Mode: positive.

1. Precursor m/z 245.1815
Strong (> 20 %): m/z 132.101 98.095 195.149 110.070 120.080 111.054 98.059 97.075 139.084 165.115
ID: Candidate ion formulas, none certain: C12H25N2O3+ (score 0.14, explains 79%). RT 4.1 min.

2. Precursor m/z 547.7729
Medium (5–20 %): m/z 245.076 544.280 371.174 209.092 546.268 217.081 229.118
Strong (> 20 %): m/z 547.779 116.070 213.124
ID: Small ions: 116.070 C5H10NO2+. RT 4.2 min.

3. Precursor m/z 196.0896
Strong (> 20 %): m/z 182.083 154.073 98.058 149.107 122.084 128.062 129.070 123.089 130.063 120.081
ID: Unknown. RT 4.2 min.

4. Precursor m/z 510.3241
Weak (≤ 5 %): m/z 312.192 [C15H26N3O4+] 197.129 298.212 169.133 200.147
Medium (5–20 %): m/z 171.149 [C9H19N2O+] 116.070 [C5H10NO2+] 214.126
Strong (> 20 %): m/z 213.123 [C10H17N2O3+] 199.144 [C10H19N2O2+]
ID: [M+H]+ of C25H43N5O6; probably CC(C)C(N)C(=O)NC(C(=O)NC(C(=O)N1CCCC1C(=O)N1CCCC1C(=O)O)C(C)C)C(C)C or a near isomer. RT 4.2 min.
Possible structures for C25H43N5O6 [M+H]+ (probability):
- CC(C)C(N)C(=O)NC(C(=O)NC(C(=O)N1CCCC1C(=O)N1CCCC1C(=O)O)C(C)C)C(C)C (0.78)
- something else (0.22)

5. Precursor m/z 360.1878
Medium (5–20 %): m/z 128.106 [C7H14NO+] 214.127 245.128 [C14H17N2O2+] 121.083 220.089 98.059 [C5H8NO+]
Strong (> 20 %): m/z 120.080 [C8H10N+] 213.124 116.070 [C5H10NO2+] 217.134 [C13H17N2O+]
ID: [M+H]+ of C19H25N3O4; probably Phe-Pro-Pro, NC(Cc1ccccc1)C(=O)N1CCCC1C(=O)N1CCCC1C(=O)O or a near isomer. RT 4.3 min.
Possible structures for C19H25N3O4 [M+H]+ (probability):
- Phe-Pro-Pro, NC(Cc1ccccc1)C(=O)N1CCCC1C(=O)N1CCCC1C(=O)O (0.74)
- Pro-Phe-Pro, O=C(NC(Cc1ccccc1)C(=O)N1CCCC1C(=O)O)C1CCCN1 (0.04)
- something else (0.22)

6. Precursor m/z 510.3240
Weak (≤ 5 %): m/z 197.129 [C10H17N2O2+] 312.191 298.212 303.099 169.134
Medium (5–20 %): m/z 199.144 [C10H19N2O2+] 116.070 [C5H10NO2+] 214.126 171.149 [C9H19N2O+]
Strong (> 20 %): m/z 213.123 [C10H17N2O3+]
ID: [M+H]+ of C25H43N5O6; probably CC(C)C(N)C(=O)NC(C(=O)NC(C(=O)N1CCCC1C(=O)N1CCCC1C(=O)O)C(C)C)C(C)C or a near isomer. Likely class: Polypeptides. RT 4.4 min.
Possible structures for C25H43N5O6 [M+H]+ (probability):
- CC(C)C(N)C(=O)NC(C(=O)NC(C(=O)N1CCCC1C(=O)N1CCCC1C(=O)O)C(C)C)C(C)C (0.78)
- something else (0.22)

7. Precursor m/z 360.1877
Medium (5–20 %): m/z 214.126 98.059 [C5H8NO+] 121.083 245.128 [C14H17N2O2+] 103.053 [C8H7+] 156.101 [C8H14NO2+]
Strong (> 20 %): m/z 120.080 [C8H10N+] 213.123 [C10H17N2O3+] 116.070 [C5H10NO2+] 217.133 [C13H17N2O+]
ID: [M+H]+ of C19H25N3O4; probably Phe-Pro-Pro, NC(Cc1ccccc1)C(=O)N1CCCC1C(=O)N1CCCC1C(=O)O or a near isomer. Likely class: Polypeptides. RT 4.4 min.
Possible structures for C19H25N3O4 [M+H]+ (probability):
- Phe-Pro-Pro, NC(Cc1ccccc1)C(=O)N1CCCC1C(=O)N1CCCC1C(=O)O (0.75)
- something else (0.25)

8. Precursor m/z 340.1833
Medium (5–20 %): m/z 229.155 [C11H21N2O3+] 98.095 [C6H12N+] 110.071 [C5H8N3+] 182.102 142.122 [C8H16NO+] 114.090 [C6H12NO+]
Strong (> 20 %): m/z 181.097 [C9H13N2O2+] 209.092 [C10H13N2O3+] 116.069 [C5H10NO2+] 132.101 [C6H14NO2+]
ID: Likely formula C16H25N3O5 ([M+H]+, ion C16H26N3O5+). A better scan would help confirm this. RT 4.4 min.

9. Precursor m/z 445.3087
Medium (5–20 %): m/z 128.106 [C7H14NO+] 100.075 [C5H10NO+] 367.270 [C19H35N4O3+ (loss of CH6N2O2)] 142.097 [C6H12N3O+] 141.113 [C6H13N4+]
Strong (> 20 %): m/z 427.302 [C20H39N6O4+ (loss of H2O)] 409.292 [C20H37N6O3+ (loss of 2 H2O)] 99.091 [C5H11N2+] 445.313 [precursor] 428.306
ID: Ion formula probably C20H41N6O5+. Another ion of the same compound would help confirm this. RT 4.5 min.

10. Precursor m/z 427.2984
Medium (5–20 %): m/z 141.114 [C6H13N4+]
Strong (> 20 %): m/z 427.302 [precursor] 99.091 [C5H11N2+] 409.292 [C20H37N6O3+ (loss of H2O)] 116.070 [C5H10NO2+] 213.123 [C10H17N2O3+] 128.107 [C7H14NO+] 100.075 [C5H10NO+] 142.096 [C6H12N3O+] 367.271 [C19H35N4O3+ (loss of CH4N2O)]
ID: [M+H]+ of C20H38N6O4; a weak lead is leupeptin, CC(=O)NC(CC(C)C)C(=O)NC(CC(C)C)C(=O)NC(C=O)CCCNC(=N)N or something close to it. Likely class: Carboxylic acids and derivatives. RT 4.5 min.

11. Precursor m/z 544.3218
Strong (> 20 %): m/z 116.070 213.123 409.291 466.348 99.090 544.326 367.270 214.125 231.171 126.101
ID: Small ions: 116.070 C5H10NO2+, 99.090 C5H11N2+. RT 4.5 min.

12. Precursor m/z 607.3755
Medium (5–20 %): m/z 607.380 [precursor] 214.126 297.200 367.270 116.070 [C5H10NO2+]
Strong (> 20 %): m/z 213.123 [C10H17N2O3+] 296.197 197.128 [C10H17N2O2+] 395.265 169.133 [C9H17N2O+]
ID: [M+H]+ of C30H50N6O7; a weak lead is CC(C)C(NC(=O)C1CCCN1)C(=O)NC(C(=O)NC(C(=O)N1CCCC1C(=O)N1CCCC1C(=O)O)C(C)C)C(C)C or something close to it. Likely class: Polypeptides. RT 4.6 min.
Possible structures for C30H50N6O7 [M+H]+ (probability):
- CC(C)C(NC(=O)C1CCCN1)C(=O)NC(C(=O)NC(C(=O)N1CCCC1C(=O)N1CCCC1C(=O)O)C(C)C)C(C)C (0.65)
- CC(C)C(N)C(=O)N1CCCC1C(=O)NC(C(=O)NC(C(=O)N1CCCC1C(=O)N1CCCC1C(=O)O)C(C)C)C(C)C (in silico) (0.04)
- something else (0.31)

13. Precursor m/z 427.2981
Medium (5–20 %): m/z 212.175 [C11H22N3O+]
Strong (> 20 %): m/z 99.090 [C5H11N2+] 427.302 [precursor] 409.291 [C20H37N6O3+ (loss of H2O)] 128.106 [C7H14NO+] 100.075 [C5H10NO+] 142.096 [C6H12N3O+] 367.270 [C19H35N4O3+ (loss of CH4N2O)] 285.228 141.113 [C6H13N4+]
ID: [M+H]+ of C20H38N6O4; probably leupeptin, CC(=O)NC(CC(C)C)C(=O)NC(CC(C)C)C(=O)NC(C=O)CCCNC(=N)N or a near isomer. Likely class: Carboxylic acids and derivatives. RT 4.6 min.
Possible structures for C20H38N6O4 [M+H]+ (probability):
- leupeptin, CC(=O)NC(CC(C)C)C(=O)NC(CC(C)C)C(=O)NC(C=O)CCCNC(=N)N (0.23)
- Acetyl-leucyl-isoleucyl-argininal, CCC(C)C(NC(=O)C(CC(C)C)NC(C)=O)C(=O)NC(C=O)CCCNC(=N)N (0.03)
- something else (0.74)

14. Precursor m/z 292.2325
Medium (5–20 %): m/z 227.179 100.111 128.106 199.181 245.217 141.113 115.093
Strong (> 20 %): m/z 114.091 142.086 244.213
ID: Small ions: 100.111 C6H14N+. RT 4.9 min.

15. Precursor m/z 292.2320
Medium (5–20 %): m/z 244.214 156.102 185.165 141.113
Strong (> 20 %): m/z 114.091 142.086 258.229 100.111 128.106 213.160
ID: Small ions: 100.111 C6H14N+. RT 5.0 min.

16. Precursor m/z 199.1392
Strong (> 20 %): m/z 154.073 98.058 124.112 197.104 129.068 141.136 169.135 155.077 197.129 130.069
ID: Small ions: 124.112 C8H14N+. RT 5.0 min.

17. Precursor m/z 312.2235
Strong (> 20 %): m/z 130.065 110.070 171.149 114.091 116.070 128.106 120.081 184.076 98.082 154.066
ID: Small ions: 116.070 C5H10NO2+. RT 5.2 min.

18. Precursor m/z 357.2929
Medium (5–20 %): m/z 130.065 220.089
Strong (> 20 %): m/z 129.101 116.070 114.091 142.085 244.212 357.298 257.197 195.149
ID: Small ions: 116.070 C5H10NO2+. RT 5.3 min.

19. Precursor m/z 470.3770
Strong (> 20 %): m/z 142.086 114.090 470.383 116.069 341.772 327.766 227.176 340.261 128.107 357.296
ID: Small ions: 116.069 C5H10NO2+. RT 5.3 min.

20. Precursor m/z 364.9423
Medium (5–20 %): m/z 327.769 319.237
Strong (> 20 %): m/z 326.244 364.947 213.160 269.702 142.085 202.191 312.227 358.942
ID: Unassigned. RT 5.4 min.

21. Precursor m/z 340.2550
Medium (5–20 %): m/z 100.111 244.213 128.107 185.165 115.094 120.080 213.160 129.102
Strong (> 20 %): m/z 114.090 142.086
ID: Small ions: 100.111 C6H14N+. Candidate ion formulas, none certain: C18H34N3O3+ (score 0.09, explains 89%). RT 5.6 min.

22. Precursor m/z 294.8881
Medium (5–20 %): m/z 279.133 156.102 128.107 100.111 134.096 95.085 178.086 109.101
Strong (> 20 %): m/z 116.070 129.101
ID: No annotation. RT 5.6 min.

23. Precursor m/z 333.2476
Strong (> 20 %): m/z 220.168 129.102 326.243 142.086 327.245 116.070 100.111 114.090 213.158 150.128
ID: Small ions: 116.070 C5H10NO2+, 100.111 C6H14N+. RT 5.8 min.

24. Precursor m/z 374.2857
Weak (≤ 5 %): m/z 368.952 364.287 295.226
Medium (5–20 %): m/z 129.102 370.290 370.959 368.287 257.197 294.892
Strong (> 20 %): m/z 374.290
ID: Unassigned. RT 6.0 min.

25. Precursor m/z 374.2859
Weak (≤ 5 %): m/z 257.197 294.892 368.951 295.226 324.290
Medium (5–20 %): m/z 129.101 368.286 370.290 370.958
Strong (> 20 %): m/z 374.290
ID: Not annotated. RT 6.0 min.

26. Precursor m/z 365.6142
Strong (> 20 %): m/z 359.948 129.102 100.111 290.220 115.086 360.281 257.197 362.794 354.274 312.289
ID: Small ions: 115.086 C5H11N2O+, 100.111 C6H14N+. RT 6.0 min.

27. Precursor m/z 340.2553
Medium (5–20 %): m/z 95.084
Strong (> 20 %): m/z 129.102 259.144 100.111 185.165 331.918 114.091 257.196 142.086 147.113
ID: Small ions: 100.111 C6H14N+. RT 6.1 min.

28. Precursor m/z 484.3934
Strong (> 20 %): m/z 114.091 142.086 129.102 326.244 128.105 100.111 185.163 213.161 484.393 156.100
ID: Small ions: 100.111 C6H14N+. RT 6.3 min.

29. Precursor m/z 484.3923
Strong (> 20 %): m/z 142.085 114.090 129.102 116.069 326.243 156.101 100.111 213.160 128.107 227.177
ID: Small ions: 116.069 C5H10NO2+, 100.111 C6H14N+. RT 6.4 min.

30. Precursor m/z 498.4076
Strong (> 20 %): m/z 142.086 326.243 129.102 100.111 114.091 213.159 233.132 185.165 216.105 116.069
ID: Small ions: 116.069 C5H10NO2+, 100.111 C6H14N+. RT 6.5 min.

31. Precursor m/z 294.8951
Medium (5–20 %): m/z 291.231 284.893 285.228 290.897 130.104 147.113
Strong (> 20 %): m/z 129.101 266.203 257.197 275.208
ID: Not annotated. RT 6.6 min.

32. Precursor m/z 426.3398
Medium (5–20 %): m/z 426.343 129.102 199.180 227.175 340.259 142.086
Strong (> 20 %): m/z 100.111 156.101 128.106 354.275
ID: Small ions: 100.111 C6H14N+. RT 6.8 min.

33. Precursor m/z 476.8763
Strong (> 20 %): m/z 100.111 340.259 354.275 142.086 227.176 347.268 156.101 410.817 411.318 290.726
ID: Small ions: 100.111 C6H14N+. RT 6.9 min.

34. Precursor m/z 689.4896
Weak (≤ 5 %): m/z 142.086 [C7H12NO2+] 553.414
Medium (5–20 %): m/z 213.160 [C11H21N2O2+] 327.247 196.133 [C11H18NO2+] 552.412 440.331 185.165 [C10H21N2O+]
Strong (> 20 %): m/z 326.244 439.328
ID: Likely formula C37H64N6O6 ([M+H]+, ion C37H65N6O6+). RT 7.0 min.
Possible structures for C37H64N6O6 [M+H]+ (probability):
- CNC(C(=O)NC(C(=O)N(C)C(C(=O)N(C)C(C(=O)N(C)C(C(=O)NCCc1ccc(O)cc1)C(C)C)C(C)C)C(C)C)C(C)C)C(C)C (0.08)
- CNC(C(=O)NC(C(=O)N(C)C(C(=O)N(C)C(C(=O)N(C)C(C(=O)NCC(O)c1ccccc1)C(C)C)C(C)C)C(C)C)C(C)C)C(C)C (0.07)
- CNC(C(=O)NC(C(=O)N(C)C(C(=O)N(C)C(C(=O)N(C)C(C(=O)NCCc1ccccc1O)C(C)C)C(C)C)C(C)C)C(C)C)C(C)C (in silico) (0.05)
- CNC(C(=O)NC(C(=O)N(C)C(C(=O)N(C)C(C(=O)N(C)C(C(=O)NCCc1cccc(O)c1)C(C)C)C(C)C)C(C)C)C(C)C)C(C)C (in silico) (0.03)
- something else (0.77)

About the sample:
Species: Photorhabdus or Xenorhabdus
Mass spectrometer: impact
Preparation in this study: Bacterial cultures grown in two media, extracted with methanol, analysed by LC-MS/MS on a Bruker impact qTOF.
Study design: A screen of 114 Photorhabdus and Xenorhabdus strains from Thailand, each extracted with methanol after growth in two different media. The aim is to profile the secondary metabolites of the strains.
Extract: methanol
Method: Bruker impact qTOF LC-MS/MS
Material: bacterial culture extract
Data set: PhotoXeno Thai screen
Accession: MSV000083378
